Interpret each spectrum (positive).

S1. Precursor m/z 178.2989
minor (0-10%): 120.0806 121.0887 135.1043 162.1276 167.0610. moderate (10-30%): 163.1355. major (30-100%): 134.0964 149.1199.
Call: No confident match or formula. RT = 16.0 min

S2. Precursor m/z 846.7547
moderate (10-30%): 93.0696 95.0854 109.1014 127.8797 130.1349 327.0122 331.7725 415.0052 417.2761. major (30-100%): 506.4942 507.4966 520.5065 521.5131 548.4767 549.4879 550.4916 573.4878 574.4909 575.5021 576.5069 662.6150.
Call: Composition C53H100NO6+; not identified further. RT = 16.0 min

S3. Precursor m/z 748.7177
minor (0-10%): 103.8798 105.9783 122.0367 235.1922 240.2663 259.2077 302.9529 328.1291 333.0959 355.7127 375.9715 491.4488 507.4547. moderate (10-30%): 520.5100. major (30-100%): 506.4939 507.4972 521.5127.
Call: Composition C48H94NO4+; not identified further. A better scan would help confirm this. RT = 16.0 min

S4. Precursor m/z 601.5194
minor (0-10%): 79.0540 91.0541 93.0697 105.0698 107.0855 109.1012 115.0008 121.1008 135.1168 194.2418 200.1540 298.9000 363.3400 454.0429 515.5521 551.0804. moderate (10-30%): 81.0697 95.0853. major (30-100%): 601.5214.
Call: Tentative composition C39H69O4+. Confidence 0.51. RT = 16.0 min.
Peak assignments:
- 79.0540 C6H7+
- 81.0697 C6H9+
- 91.0541 C7H7+
- 93.0697 C7H9+
- 95.0853 C7H11+
- 105.0698 C8H9+
- 107.0855 C8H11+
- 109.1012 C8H13+
- 121.1008 C9H13+
- 135.1168 C10H15+
- 601.5214 C39H69O4+ (precursor)

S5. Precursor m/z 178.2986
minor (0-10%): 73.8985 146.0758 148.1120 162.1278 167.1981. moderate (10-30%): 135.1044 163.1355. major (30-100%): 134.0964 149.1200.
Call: Unknown. RT = 16.0 min

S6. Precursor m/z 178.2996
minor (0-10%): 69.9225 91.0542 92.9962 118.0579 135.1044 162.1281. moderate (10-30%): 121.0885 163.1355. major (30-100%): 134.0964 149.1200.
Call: Not annotated. RT = 16.0 min

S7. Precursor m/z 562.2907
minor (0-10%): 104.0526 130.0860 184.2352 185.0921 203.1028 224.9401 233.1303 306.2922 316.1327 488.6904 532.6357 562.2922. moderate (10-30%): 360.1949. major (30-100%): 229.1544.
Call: C24H44N5O8S+; most likely C24H43N5O8S as [M+H]+. No structure assigned. Confidence 0.88. RT = 16.1 min.
Peak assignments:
- 104.0526 C4H10NS+
- 130.0860 C6H12NO2+
- 185.0921 C8H13N2O3+
- 203.1028 C8H15N2O4+
- 229.1544 C11H21N2O3+
- 316.1327 C13H22N3O4S+
- 360.1949 C16H30N3O4S+
- 562.2922 C24H44N5O8S+ (precursor)

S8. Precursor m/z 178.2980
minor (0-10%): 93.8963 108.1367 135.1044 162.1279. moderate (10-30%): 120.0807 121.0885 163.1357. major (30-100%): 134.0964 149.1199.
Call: Unknown. RT = 16.1 min

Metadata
Sample origin: Bifidobacterium longum
Acquired on: Orbitrap Fusion Lumos
Preparation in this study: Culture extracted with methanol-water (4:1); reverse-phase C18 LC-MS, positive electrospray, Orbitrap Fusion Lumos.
Sample metadata: method: C18 reverse phase, positive ESI, Orbitrap Fusion Lumos; extract: methanol-water (4:1); time: 8 hours; treatment: GR-7 (bile salt hydrolase inhibitor) with cholic acid and deoxycholic acid; material: culture
Study: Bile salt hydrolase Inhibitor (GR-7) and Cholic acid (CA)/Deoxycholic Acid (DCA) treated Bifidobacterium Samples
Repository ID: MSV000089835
